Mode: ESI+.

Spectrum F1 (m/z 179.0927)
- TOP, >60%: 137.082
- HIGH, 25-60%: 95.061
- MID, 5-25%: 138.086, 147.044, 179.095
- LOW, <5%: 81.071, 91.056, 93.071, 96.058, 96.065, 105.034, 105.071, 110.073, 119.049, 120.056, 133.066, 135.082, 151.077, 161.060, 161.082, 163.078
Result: Mass differences fit C2H2O to 137.082. Tentative composition C8H11N4O+. Estimated probability 0.80. Elutes at 0.0 min.

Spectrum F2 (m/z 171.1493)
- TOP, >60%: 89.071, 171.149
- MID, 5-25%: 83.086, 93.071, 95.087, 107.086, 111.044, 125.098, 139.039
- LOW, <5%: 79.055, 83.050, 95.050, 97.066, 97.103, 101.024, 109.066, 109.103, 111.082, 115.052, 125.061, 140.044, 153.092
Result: C9H19N2O+; most likely C9H18N2O as [M+H]+. No structure assigned. Estimated probability 0.90. Elutes at 0.0 min.
Structure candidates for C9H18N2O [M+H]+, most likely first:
3-Cyclohexyl-1,1-dimethylurea, CN(C)C(=O)NC1CCCCC1: 0.25
1-Cyclohexyl-3-ethylurea, CCNC(=O)NC1CCCCC1: 0.05
none of these: 0.70

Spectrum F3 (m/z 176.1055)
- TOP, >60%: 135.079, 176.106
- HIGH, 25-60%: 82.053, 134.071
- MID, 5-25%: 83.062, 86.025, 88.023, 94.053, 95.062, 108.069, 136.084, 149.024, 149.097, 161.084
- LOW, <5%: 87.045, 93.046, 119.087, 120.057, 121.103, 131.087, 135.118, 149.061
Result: Small ions: 149.097 C10H13O+, 134.071 C7H8N3+. Formula: undetermined. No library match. Elutes at 0.1 min.

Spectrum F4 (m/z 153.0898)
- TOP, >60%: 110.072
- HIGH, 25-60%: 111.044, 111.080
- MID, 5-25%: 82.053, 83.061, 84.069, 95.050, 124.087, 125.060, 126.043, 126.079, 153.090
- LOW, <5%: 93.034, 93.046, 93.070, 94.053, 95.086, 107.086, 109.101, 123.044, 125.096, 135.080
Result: Mass differences fit C2H4 to 125.060, C2H2O to 111.080. C9H13O2+; most likely C9H12O2 as [M+H]+. No structure assigned. Elutes at 0.1 min.

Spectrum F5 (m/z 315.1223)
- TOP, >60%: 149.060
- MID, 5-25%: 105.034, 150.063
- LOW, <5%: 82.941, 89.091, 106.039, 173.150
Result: [M+H]+ of C18H18O5; probably Diethylene glycol dibenzoate, O=C(OCCOCCOC(=O)c1ccccc1)c1ccccc1 or a near isomer. Estimated probability 0.89. Elutes at 0.1 min.
Structure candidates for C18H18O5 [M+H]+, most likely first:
Diethylene glycol dibenzoate, O=C(OCCOCCOC(=O)c1ccccc1)c1ccccc1: 0.42
none of these: 0.58

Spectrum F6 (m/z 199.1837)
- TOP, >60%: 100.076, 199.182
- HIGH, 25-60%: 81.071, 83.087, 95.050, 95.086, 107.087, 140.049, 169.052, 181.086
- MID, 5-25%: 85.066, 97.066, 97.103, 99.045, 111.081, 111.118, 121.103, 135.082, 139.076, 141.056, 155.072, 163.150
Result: Formula: undetermined. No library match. Elutes at 0.1 min.

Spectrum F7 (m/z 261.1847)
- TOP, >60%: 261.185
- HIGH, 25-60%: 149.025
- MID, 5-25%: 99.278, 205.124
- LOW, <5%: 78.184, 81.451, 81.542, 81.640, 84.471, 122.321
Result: Tentative composition C17H25O2+. A better scan would help confirm this. Elutes at 0.5 min.

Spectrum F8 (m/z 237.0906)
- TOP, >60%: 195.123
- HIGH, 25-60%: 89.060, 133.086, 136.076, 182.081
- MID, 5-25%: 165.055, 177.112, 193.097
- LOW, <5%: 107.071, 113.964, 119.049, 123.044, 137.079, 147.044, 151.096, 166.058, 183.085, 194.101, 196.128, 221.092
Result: Small ions: 133.086 C6H13O3+, 89.060 C4H9O2+. Formula: undetermined. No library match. Elutes at 0.5 min.

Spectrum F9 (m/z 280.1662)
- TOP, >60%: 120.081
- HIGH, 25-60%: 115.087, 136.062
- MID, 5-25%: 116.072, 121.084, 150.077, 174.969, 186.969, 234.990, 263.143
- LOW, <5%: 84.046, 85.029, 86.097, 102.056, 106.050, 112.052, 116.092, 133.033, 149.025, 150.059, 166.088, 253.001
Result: Tentative composition C14H22N3O3+. A better scan would help confirm this. Estimated probability 0.69. Elutes at 0.5 min.

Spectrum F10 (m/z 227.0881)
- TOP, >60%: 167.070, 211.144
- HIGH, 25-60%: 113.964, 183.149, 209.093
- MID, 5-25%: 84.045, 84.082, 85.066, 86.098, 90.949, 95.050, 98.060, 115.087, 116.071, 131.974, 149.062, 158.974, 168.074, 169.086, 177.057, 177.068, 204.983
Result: Formula: undetermined. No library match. Elutes at 0.5 min.

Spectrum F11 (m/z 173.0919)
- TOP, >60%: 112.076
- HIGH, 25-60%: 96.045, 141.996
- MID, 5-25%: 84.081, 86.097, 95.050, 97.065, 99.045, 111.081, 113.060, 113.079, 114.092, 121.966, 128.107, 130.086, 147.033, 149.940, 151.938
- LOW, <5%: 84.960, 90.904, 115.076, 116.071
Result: C7H13N2O3+; most likely C7H12N2O3 as [M+H]+. No structure assigned. Estimated probability 0.83. Elutes at 0.5 min.

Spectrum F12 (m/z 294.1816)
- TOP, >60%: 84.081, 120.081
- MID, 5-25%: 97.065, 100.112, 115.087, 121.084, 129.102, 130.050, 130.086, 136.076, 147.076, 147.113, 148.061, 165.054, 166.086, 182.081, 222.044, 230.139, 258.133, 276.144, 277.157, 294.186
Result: C15H24N3O3+; most likely C15H23N3O3 as [M+H]+. No structure assigned. A better scan would help confirm this. Estimated probability 0.76. Elutes at 0.5 min.
Structure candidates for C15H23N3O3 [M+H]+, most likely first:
Lysylphenylalanine, NCCCCC(N)C(=O)NC(Cc1ccccc1)C(=O)O: 0.34
phenylalanyllysine, NCCCCC(NC(=O)C(N)Cc1ccccc1)C(=O)O: 0.08
none of these: 0.58

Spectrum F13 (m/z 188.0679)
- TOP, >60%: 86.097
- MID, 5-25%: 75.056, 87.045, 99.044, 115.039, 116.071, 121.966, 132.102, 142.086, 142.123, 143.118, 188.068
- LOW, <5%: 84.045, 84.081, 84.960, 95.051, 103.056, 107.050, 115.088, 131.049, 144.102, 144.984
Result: Ion formula C9H11NNaO2+; adduct and structure open. This ion alone may not settle the call. Some main peaks are unassigned, so the spectrum may be mixed. Elutes at 0.5 min.

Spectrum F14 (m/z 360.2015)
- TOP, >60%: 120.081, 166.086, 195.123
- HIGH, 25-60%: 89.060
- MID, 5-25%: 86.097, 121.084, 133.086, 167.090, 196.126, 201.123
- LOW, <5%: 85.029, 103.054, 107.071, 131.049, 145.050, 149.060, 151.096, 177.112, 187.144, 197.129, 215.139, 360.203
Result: Tentative composition C17H30NO7+. A better scan would help confirm this. Estimated probability 0.83. Elutes at 0.6 min.

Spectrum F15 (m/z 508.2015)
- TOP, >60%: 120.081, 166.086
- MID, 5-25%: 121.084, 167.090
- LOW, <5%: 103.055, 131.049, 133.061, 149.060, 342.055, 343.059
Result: Tentative composition C21H34NO13+. This ion alone may not settle the call. Estimated probability 0.59. Elutes at 0.6 min.

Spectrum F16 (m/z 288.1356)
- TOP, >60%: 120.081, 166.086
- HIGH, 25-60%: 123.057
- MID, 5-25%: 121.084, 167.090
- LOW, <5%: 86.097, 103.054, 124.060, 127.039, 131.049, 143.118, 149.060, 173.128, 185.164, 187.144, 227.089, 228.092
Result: Small ions: 120.081 C8H10N+. Tentative formulas, best first: C13H23NO4P+ (score 0.13, explains 71%). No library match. Elutes at 0.6 min.

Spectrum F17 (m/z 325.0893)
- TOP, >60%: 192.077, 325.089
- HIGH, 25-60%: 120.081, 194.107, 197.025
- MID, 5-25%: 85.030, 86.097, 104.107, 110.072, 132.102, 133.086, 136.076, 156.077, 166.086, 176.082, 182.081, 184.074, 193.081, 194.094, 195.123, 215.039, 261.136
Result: Small ions: 156.077 C6H10N3O2+, 133.086 C6H13O3+, 132.102 C6H14NO2+, 120.081 C8H10N+, 104.107 C5H14NO+, 86.097 C5H12N+. Formula: undetermined. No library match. Elutes at 0.6 min.

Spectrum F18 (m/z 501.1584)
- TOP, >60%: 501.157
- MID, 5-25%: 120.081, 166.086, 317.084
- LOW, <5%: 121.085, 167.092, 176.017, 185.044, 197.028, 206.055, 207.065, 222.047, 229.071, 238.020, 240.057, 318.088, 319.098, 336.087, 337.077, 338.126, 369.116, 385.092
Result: Mass differences fit C5H8O4 to 369.116. Small ions: 120.081 C8H10N+. Formula: undetermined. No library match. Elutes at 0.6 min.

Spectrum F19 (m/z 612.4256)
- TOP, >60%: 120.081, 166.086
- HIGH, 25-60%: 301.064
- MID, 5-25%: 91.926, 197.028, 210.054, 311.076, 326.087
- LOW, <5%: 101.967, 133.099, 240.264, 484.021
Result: Tentative composition C37H58NO6+. Likely class: Steroids and steroid derivatives. Estimated probability 0.69. Elutes at 0.6 min.

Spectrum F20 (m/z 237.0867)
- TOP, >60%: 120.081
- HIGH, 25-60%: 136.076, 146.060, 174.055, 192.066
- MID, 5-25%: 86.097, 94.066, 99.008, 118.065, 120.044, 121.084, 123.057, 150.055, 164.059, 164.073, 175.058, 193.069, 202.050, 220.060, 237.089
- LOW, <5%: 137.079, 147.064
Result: Mass differences fit NH3 to 220.060, H2O + NH3 to 202.050, CH3NO to 192.066. [M+H]+ of C11H12N2O4, probably Formylkynurenine, NC(CC(=O)c1ccccc1NC=O)C(=O)O. Estimated probability 0.78. Elutes at 0.6 min.
Structure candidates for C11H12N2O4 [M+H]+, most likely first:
Formylkynurenine, NC(CC(=O)c1ccccc1NC=O)C(=O)O: 0.78
4-(2-aminophenyl)-2-formamido-4-oxobutanoic acid, Nc1ccccc1C(=O)CC(NC=O)C(=O)O: 0.05
none of these: 0.17

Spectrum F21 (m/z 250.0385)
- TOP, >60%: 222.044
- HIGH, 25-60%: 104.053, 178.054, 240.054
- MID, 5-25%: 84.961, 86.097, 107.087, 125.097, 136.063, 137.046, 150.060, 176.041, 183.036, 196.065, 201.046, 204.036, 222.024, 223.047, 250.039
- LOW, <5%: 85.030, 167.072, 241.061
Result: Likely calcium adduct ion: CaC10H12NO4+. Estimated probability 0.76. Elutes at 0.6 min.

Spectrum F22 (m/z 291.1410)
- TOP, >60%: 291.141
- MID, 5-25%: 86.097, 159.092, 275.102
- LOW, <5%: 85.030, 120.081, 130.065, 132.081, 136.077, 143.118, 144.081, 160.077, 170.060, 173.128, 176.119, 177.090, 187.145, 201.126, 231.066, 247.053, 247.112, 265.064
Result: Small ions: 143.118 C7H15N2O+, 132.081 C9H10N+, 86.097 C5H12N+. Formula: undetermined. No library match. Elutes at 0.6 min.

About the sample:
Listed for the study as a whole: Homo sapiens, environmental samples
Acquired on: Orbitrap (Q-Exactive)
Study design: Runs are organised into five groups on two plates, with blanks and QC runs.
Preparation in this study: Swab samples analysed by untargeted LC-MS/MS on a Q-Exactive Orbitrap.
Material: swab
Accession: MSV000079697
